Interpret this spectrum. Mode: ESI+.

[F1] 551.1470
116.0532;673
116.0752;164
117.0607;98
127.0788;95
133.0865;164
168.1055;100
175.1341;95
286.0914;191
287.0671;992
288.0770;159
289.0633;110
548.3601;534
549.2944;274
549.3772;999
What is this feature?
No confident match or formula. Elutes at 305 s.
